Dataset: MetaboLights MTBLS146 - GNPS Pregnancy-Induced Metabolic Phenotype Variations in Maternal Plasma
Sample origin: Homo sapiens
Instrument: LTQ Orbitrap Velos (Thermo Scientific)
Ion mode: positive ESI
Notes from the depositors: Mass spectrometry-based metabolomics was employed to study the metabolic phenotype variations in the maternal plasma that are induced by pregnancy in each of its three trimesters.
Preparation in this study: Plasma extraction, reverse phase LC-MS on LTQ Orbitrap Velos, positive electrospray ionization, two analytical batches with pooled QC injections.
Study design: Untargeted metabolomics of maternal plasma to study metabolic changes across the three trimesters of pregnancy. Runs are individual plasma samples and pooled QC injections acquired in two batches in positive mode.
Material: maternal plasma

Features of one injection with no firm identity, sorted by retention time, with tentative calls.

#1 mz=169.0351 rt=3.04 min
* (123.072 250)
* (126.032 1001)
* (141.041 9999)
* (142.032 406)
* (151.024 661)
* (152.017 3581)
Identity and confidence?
[M+H]+ of C5H4N4O3, probably Uric acid, O=c1[nH]c(=O)c2[nH]c(O)nc2[nH]1. This scan alone may not settle the call.
Candidates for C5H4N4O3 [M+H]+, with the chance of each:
- Uric acid, O=c1[nH]c(=O)c2[nH]c(O)nc2[nH]1 0.76
- other 0.24
Assigned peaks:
- 141.041 C4H5N4O2+ (CO lost)
- 151.024 C5H3N4O2+ (H2O lost)

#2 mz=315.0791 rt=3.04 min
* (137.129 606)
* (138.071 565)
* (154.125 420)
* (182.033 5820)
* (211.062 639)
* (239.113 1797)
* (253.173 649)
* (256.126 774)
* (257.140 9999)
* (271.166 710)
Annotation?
Best ion formula, uncertain: C10H16N2NaO8+. This scan alone may not settle the call. Much of the strong signal is not assigned to this ion.

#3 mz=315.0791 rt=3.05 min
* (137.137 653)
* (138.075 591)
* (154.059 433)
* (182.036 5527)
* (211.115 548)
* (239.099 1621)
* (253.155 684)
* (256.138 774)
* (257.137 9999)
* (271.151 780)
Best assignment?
Best ion formula, uncertain: C10H16N2NaO8+. This scan alone may not settle the call. Much of the strong signal is not assigned to this ion.
